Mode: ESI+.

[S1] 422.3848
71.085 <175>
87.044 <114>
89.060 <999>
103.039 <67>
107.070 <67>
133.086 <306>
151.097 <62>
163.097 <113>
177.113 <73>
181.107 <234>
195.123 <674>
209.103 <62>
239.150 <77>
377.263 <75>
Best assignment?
Ion formula probably C23H52NO5+. (p = 0.69). Observed at 11.6 min.
Peaks:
- 71.085: C5H11+
- 87.044: C4H7O2+
- 103.039: C4H7O3+
- 107.070: C4H11O3+
- 163.097: C7H15O4+
- 181.107: C7H17O5+
- 195.123: C8H19O5+

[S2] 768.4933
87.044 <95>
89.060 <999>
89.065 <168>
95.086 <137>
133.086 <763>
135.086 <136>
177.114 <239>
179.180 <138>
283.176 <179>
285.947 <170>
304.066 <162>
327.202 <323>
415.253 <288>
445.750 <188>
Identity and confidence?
Ion formula probably C41H70NO12+. A better scan would help confirm this. (p = 0.55). Observed at 11.7 min.
Chance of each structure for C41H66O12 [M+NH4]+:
- Monactin, CCC1CC2CCC(O2)C(C)C(=O)OC(C)CC2CCC(O2)C(C)C(=O)OC(C)CC2CCC(O2)C(C)C(=O)OC(C)CC2CCC(O2)C(C)C(=O)O1 41%
- not listed 59%
Peaks:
- 87.044: C4H7O2+
- 95.086: C7H11+
- 283.176: C12H27O7+
- 304.066: C11H14NO9+
- 327.202: C14H31O8+
- 415.253: C18H39O10+

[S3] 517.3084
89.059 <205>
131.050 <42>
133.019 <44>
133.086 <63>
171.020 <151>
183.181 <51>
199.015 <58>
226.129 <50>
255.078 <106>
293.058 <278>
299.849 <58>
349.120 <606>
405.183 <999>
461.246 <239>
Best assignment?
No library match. Tentative formulas, best first: C30H46O5P+ 0.45. Neutral losses: C4H8 to 461.246. Small ions: 133.086 C6H13O3+, 89.059 C4H9O2+. Observed at 11.7 min.

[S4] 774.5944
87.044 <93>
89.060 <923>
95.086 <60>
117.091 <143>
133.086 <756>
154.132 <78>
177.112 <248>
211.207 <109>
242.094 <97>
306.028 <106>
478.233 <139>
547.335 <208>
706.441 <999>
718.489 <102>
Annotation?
Likely formula C39H80O13 ([M+NH4]+, ion C39H84NO13+). (p = 0.70). Observed at 11.7 min.
Chance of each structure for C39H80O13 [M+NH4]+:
- CCCCCCCCCCCCCCCOCCOCCOCCOCCOCCOCCOCCOCCOCCOCCOCCOCCO 25%
- not listed 75%
Peaks:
- 87.044: C4H7O2+
- 89.060: C4H9O2+
- 95.086: C7H11+
- 117.091: C6H13O2+
- 133.086: C6H13O3+
- 177.112: C8H17O4+

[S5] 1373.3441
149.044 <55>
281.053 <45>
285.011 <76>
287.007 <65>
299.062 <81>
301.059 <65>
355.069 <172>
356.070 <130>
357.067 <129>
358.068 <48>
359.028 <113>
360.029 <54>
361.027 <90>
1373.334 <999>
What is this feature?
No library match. No confident formula. Small ions: 149.044 C5H9O5+. Observed at 11.7 min.

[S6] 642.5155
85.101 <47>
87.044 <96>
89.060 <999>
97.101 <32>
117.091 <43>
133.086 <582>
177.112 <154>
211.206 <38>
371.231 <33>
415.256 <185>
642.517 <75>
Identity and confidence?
Likely formula C33H68O10 ([M+NH4]+, ion C33H72NO10+). (p = 0.87). Observed at 11.8 min.
Chance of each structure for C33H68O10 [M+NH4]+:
- CCCCCCCCCCCCCCCOCCOCCOCCOCCOCCOCCOCCOCCOCCO 46%
- CCCCCCCCCCCCCC(C)OCCOCCOCCOCCOCCOCCOCCOCCOCCO (in silico) 3%
- not listed 51%
Peaks:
- 85.101: C6H13+
- 87.044: C4H7O2+
- 89.060: C4H9O2+
- 117.091: C6H13O2+
- 133.086: C6H13O3+
- 177.112: C8H17O4+
- 642.517: C33H72NO10+ precursor

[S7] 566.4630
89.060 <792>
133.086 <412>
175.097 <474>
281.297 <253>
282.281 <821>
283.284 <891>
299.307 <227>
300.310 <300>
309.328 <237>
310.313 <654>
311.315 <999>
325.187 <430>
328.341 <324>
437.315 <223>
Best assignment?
Ion formula probably C30H64NO8+. Observed at 11.8 min.

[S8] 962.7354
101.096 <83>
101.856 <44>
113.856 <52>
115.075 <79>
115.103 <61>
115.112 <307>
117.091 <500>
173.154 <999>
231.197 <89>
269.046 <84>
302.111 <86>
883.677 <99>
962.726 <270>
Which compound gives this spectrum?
Ion formula probably C49H104NO16+. (p = 0.50). Observed at 11.8 min.
Chance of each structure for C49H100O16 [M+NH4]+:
- CCCCOCC(C)OCC(C)OCC(C)OCC(C)OCC(C)OCC(C)OCC(C)OCC(C)OCC(C)OCC(C)OCC(C)OCC(C)OCC(C)OCC(C)OCC(C)O (in silico) 13%
- not listed 87%
Peaks:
- 101.096: C6H13O+
- 115.075: C6H11O2+
- 115.112: C7H15O+
- 117.091: C6H13O2+
- 173.154: C10H21O2+
- 962.726: C49H104NO16+ precursor

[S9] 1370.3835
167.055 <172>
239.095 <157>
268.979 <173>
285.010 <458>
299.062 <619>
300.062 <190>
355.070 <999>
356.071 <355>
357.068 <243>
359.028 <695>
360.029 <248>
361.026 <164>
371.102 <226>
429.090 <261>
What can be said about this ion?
Reads as siloxane background ion. (p = 0.95). Observed at 11.8 min.

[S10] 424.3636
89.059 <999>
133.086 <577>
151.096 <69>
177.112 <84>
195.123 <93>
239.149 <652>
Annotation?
Likely Laureth-5, CCCCCCCCCCCCOCCOCCOCCOCCOCCO or a close isomer (C22H46O6, [M+NH4]+). (p = 0.78). Observed at 11.8 min.
Chance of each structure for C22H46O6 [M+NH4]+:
- Laureth-5, CCCCCCCCCCCCOCCOCCOCCOCCOCCO 24%
- CCCCCCCCCCC(C)OCCOCCOCCOCCOCCO 17%
- CCCCCCCCCC(CC)OCCOCCOCCOCCOCCO 9%
- CCCCCCCC(CCCC)OCCOCCOCCOCCOCCO 4%
- not listed 46%
Peaks:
- 151.096: C6H15O4+
- 195.123: C8H19O5+
- 239.149: C10H23O6+

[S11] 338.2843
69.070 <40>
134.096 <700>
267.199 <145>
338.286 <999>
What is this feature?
Ion formula probably C24H36N+. A better scan would help confirm this. (p = 0.85). Observed at 11.9 min.
Peaks:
- 69.070: C5H9+
- 134.096: C9H12N+
- 267.199: C19H25N+•
- 338.286: C24H36N+ precursor

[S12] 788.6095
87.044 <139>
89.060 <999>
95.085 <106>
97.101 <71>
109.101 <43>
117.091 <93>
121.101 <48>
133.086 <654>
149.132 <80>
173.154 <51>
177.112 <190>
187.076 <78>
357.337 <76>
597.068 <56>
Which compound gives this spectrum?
Tentatively CCCCCCCCCCCCCCCCOCCOCCOCCOCCOCCOCCOCCOCCOCCOCCOCCOCCO or a related isomer (C40H82O13, [M+NH4]+). (p = 0.51). Observed at 12.0 min.
Chance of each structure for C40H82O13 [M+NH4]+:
- CCCCCCCCCCCCCCCCOCCOCCOCCOCCOCCOCCOCCOCCOCCOCCOCCOCCO 38%
- CCCCCCCCC(CCCCCC)COCCOCCOCCOCCOCCOCCOCCOCCOCCOCCOCCOCCO 5%
- CCCCCCCCCCCCC(CC)COCCOCCOCCOCCOCCOCCOCCOCCOCCOCCOCCOCCO 4%
- not listed 53%
Peaks:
- 87.044: C4H7O2+
- 89.060: C4H9O2+
- 95.085: C7H11+
- 97.101: C7H13+
- 109.101: C8H13+
- 117.091: C6H13O2+
- 121.101: C9H13+
- 133.086: C6H13O3+
- 149.132: C11H17+
- 173.154: C10H21O2+
- 177.112: C8H17O4+
- 187.076: C12H11O2+
- 357.337: C22H45O3+

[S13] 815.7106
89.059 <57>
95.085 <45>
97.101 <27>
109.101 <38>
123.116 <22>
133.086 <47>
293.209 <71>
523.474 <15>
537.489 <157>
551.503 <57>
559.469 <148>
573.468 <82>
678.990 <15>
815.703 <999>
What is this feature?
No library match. No confident formula. Small ions: 133.086 C6H13O3+, 123.116 C9H15+, 109.101 C8H13+, 97.101 C7H13+, 95.085 C7H11+, 89.059 C4H9O2+. Observed at 12.1 min.

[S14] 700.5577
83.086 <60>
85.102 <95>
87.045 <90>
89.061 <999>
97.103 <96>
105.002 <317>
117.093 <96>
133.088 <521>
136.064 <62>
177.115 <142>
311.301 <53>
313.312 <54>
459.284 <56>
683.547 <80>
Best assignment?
Ion formula probably C36H78NO11+. Observed at 12.1 min.

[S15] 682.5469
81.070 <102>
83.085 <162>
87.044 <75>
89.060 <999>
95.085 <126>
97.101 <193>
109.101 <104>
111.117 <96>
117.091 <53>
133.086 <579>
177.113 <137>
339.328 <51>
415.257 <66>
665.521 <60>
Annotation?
Tentatively CCCCCCCCC=CCCCCCCCCOCCOCCOCCOCCOCCOCCOCCOCCOCCO or a related isomer (C36H72O10, [M+NH4]+). (p = 0.60). Observed at 12.1 min.
Chance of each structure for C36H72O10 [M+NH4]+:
- CCCCCCCCC=CCCCCCCCCOCCOCCOCCOCCOCCOCCOCCOCCOCCO 60%
- not listed 40%
Peaks:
- 81.070: C6H9+
- 83.085: C6H11+
- 87.044: C4H7O2+
- 95.085: C7H11+
- 97.101: C7H13+
- 109.101: C8H13+
- 111.117: C8H15+
- 117.091: C6H13O2+
- 665.521: C36H73O10+

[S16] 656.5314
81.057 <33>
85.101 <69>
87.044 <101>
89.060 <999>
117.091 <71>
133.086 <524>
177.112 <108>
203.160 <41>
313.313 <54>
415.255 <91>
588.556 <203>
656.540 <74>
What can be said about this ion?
Likely formula C34H70O10 ([M+NH4]+, ion C34H74NO10+). (p = 0.78). Observed at 12.1 min.
Chance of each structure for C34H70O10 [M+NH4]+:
- CCCCCCCCCCCCCCCCOCCOCCOCCOCCOCCOCCOCCOCCOCCO 24%
- not listed 76%
Peaks:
- 85.101: C6H13+
- 87.044: C4H7O2+
- 117.091: C6H13O2+
- 415.255: C18H39O10+

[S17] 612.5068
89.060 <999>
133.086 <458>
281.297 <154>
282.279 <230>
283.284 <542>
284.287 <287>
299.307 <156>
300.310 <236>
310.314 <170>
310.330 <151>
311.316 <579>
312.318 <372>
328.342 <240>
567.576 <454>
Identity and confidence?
Ion formula probably C32H70NO9+. Some main peaks are unassigned, so the spectrum may be mixed. Observed at 12.1 min.

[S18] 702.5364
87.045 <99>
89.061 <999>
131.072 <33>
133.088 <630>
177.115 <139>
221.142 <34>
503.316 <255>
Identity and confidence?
Ion formula probably C35H76NO12+. Observed at 12.2 min.

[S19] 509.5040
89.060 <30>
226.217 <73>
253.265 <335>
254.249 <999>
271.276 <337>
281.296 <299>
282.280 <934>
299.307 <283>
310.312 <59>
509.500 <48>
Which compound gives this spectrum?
Likely formula C32H64N2O2 ([M+H]+, ion C32H65N2O2+). Observed at 12.4 min.

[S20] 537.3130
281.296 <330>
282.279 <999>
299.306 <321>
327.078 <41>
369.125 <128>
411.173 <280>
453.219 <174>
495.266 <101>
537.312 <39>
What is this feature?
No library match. Tentative formulas, best first: C23H45N4O10+ 0.12. Neutral losses: C3H6 to 495.266. Observed at 12.6 min.

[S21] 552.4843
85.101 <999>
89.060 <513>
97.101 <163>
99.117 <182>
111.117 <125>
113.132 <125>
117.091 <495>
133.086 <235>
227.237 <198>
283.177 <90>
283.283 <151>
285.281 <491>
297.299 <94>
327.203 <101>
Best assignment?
Likely formula C30H62O7 ([M+NH4]+, ion C30H66NO7+). (p = 0.95). Observed at 12.6 min.
Chance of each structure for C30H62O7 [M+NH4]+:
- CCCCCCCCCCCCOCC(C)OCC(C)OCC(C)OCC(C)OCC(C)OCC(C)O 30%
- not listed 70%
Peaks:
- 85.101: C6H13+
- 97.101: C7H13+
- 99.117: C7H15+
- 111.117: C8H15+
- 113.132: C8H17+
- 117.091: C6H13O2+
- 227.237: C15H31O+

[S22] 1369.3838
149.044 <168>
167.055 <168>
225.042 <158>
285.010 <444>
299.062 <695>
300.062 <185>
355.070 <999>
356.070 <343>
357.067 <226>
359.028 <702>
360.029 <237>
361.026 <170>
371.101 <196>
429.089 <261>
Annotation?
Reads as siloxane background ion. (p = 0.95). Observed at 12.6 min.

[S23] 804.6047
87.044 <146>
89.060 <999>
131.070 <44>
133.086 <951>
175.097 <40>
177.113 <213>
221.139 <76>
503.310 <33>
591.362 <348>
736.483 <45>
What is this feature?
Ion formula probably C40H86NO14+. (p = 0.50). Observed at 12.6 min.
Chance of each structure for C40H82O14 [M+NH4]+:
- CCCCCCCCCCCCCCOCCOCCOCCOCCOCCOCCOCCOCCOCCOCCOCCOCCOCCO 42%
- not listed 58%
Peaks:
- 87.044: C4H7O2+
- 89.060: C4H9O2+
- 131.070: C6H11O3+
- 133.086: C6H13O3+
- 177.113: C8H17O4+
- 221.139: C10H21O5+

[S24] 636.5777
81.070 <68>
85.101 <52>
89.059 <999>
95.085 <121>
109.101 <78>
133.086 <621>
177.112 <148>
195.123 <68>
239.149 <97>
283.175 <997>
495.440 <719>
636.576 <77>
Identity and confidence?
Ion formula probably C36H78NO7+. (p = 0.68). Observed at 12.7 min.
Chance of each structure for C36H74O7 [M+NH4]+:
- CCCCCCCCCCCCOCCOCCOCCOCCOCCOCCOCCCCCCCCCCCC 9%
- CCCCCCCCCCCCCCCCCCCCCCCCOCCOCCOCCOCCOCCOCCO (in silico) 8%
- not listed 83%
Peaks:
- 81.070: C6H9+
- 85.101: C6H13+
- 95.085: C7H11+
- 109.101: C8H13+
- 195.123: C8H19O5+
- 239.149: C10H23O6+
- 283.175: C12H27O7+
- 636.576: C36H78NO7+ precursor

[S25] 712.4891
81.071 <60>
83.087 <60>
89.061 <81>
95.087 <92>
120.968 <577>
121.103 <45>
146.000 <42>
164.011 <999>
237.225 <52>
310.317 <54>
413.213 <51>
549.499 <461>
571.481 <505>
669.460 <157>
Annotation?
Likely formula C37H72NO8P ([M+Na]+, ion C37H72NNaO8P+). (p = 0.74). Observed at 12.7 min.
Peaks:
- 120.968: C2H2O4P+
- 146.000: C4H5NO3P+
- 549.499: C32H70O4P+
- 571.481: C32H69NaO4P+

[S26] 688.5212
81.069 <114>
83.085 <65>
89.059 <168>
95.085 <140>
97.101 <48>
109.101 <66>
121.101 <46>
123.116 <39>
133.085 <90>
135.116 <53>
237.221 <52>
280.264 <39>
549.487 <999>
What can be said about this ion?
Ion formula probably C34H74NO12+. A better scan would help confirm this. Some main peaks are unassigned, so the spectrum may be mixed. Observed at 12.7 min.

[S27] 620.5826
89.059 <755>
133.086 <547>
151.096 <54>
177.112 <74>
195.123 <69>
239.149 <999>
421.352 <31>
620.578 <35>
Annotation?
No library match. No confident formula. Small ions: 151.096 C6H15O4+, 133.086 C6H13O3+, 89.059 C4H9O2+. Observed at 12.8 min.

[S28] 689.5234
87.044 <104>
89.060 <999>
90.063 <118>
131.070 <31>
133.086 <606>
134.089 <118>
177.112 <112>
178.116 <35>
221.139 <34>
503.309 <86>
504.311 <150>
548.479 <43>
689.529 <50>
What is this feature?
Ion formula probably C34H74NO12+. The selected precursor is its M+1 isotope peak. (p = 0.50). Observed at 12.8 min.

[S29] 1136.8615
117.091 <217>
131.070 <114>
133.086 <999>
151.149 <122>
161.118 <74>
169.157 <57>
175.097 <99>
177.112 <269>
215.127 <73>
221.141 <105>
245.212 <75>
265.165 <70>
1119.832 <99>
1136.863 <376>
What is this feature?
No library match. No confident formula. Small ions: 161.118 C8H17O3+, 151.149 C11H19+, 133.086 C6H13O3+, 131.070 C6H11O3+, 117.091 C6H13O2+. Observed at 13.1 min.

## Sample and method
Sample origin: Escherichia coli
Mass spectrometer: Orbitrap ID-X
Preparation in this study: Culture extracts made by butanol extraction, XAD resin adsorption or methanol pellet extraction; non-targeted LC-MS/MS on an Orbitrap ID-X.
Method: Orbitrap ID-X LC-MS/MS
Medium: M9
Extract: methanol pellet extraction
Project: Non-targeted LC-MS/MS of culture extract of heterologous lasso peptide production strains
